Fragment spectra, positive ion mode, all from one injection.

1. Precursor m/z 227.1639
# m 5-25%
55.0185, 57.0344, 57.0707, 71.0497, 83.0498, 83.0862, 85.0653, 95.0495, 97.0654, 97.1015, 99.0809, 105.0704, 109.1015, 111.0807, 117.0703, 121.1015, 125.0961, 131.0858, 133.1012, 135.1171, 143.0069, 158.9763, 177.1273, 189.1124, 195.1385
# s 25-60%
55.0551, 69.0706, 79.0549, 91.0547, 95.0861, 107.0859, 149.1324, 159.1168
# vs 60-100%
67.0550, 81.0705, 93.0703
Mass differences fit CH4O to 195.1385. Ion C13H23O3+, likely [M+H]+ of C13H22O3; structure open. Class: Fatty Acyls. Estimated probability 0.77. Energy setting: 27.5.

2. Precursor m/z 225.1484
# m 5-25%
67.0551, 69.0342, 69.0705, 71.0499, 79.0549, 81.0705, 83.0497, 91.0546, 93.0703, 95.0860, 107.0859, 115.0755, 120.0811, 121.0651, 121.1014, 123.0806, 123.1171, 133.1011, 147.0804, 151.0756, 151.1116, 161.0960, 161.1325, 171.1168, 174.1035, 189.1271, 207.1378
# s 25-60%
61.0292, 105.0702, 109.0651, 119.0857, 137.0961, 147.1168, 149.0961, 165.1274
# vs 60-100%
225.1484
Mass differences fit H2O to 207.1378, 2 H2O to 189.1271, C2H4O2 to 165.1274, CH2O2 + H2O to 161.1325. Fragments with one fitting formula: 165.1274 C11H17O+, 147.1168 C11H15+, 119.0857 C9H11+, 109.0651 C7H9O+, 105.0702 C8H9+. No formula scored well. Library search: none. Energy setting: 27.5.

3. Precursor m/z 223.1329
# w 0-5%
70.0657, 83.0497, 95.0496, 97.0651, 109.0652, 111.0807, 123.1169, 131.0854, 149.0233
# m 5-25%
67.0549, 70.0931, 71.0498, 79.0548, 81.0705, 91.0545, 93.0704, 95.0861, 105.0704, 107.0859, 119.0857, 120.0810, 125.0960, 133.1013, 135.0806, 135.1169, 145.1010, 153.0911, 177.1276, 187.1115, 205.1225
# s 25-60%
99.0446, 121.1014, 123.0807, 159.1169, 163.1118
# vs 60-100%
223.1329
Mass differences fit H2O to 205.1225, CH2O2 to 177.1276, C2H4O2 to 163.1118, CH2O2 + H2O to 159.1169. Fragments with one fitting formula: 163.1118 C11H15O+, 159.1169 C12H15+, 123.0807 C8H11O+, 121.1014 C9H13+, 99.0446 C5H7O2+. No formula scored well. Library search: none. Energy setting: 27.5.

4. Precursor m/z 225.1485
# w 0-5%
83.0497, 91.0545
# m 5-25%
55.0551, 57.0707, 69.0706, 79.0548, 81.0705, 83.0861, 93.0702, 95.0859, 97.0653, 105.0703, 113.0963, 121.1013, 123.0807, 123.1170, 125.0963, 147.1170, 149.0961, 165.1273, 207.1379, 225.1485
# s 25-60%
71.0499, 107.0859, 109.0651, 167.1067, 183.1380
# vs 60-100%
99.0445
Mass differences fit H2O to 207.1379, C2H2O to 183.1380, C2H4O2 to 165.1273. Ion C13H21O3+, likely [M+H]+ of C13H20O3; structure open. Estimated probability 0.84. Energy setting: 27.5.

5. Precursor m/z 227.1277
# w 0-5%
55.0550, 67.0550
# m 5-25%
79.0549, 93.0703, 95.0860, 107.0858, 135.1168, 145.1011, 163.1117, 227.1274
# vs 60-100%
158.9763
Mass differences fit CH2O2 + H2O to 163.1117. Fragment formulas: 163.1117 C11H15O+, 145.1011 C11H13+, 135.1168 C10H15+, 95.0860 C7H11+, 93.0703 C7H9+, 79.0549 C6H7+. Ion C12H19O4+, likely [M+H]+ of C12H18O4; structure open. Some main peaks are unassigned, so the spectrum may be mixed. Energy setting: 27.5.

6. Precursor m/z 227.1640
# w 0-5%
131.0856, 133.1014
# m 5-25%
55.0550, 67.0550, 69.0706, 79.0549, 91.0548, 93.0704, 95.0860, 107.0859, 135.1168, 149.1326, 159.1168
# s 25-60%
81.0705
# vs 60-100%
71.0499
Tentatively the lipid FA 12:2;O methyl ester (C13H22O3, [M+H]+). Estimated probability 0.59. Energy setting: 27.5.

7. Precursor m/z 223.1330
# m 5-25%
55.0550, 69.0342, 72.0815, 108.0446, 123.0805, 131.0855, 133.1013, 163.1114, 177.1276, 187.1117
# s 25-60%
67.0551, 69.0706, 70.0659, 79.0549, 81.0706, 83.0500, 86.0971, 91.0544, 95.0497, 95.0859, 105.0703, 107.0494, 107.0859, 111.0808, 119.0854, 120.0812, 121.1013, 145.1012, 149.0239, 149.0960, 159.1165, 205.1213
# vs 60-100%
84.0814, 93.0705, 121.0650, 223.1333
Mass differences fit 2 H2O to 187.1117, CH2O2 to 177.1276, C2H4O2 to 163.1114, CH2O2 + H2O to 159.1165. Fragments with one fitting formula: 149.0960 C10H13O+, 121.1013 C9H13+, 121.0650 C8H9O+, 93.0705 C7H9+, 84.0814 C5H10N+. No formula scored well. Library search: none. Energy setting: 27.5.

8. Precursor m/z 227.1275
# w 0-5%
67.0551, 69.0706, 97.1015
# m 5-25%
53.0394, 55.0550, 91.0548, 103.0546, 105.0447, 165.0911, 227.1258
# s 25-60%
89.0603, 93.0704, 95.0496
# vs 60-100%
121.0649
Fragments: 121.0649 C8H9O+, 95.0496 C6H7O+, 93.0704 C7H9+, 89.0603 C4H9O2+. Tentatively 2-[2-(2-phenoxyethoxy)ethoxy]ethanol, OCCOCCOCCOc1ccccc1 (C12H18O4, [M+H]+). Estimated probability 0.63. Energy setting: 27.5.
Ranked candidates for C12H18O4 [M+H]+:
2-[2-(2-phenoxyethoxy)ethoxy]ethanol, OCCOCCOCCOc1ccccc1, p=0.63
other, p=0.37

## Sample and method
Species named by the depositors: Cucurbita moschata
Instrument: Q Exactive
Data set: Reference metabolome of Cucurbita moschata, several tissues, redundant spectra removed
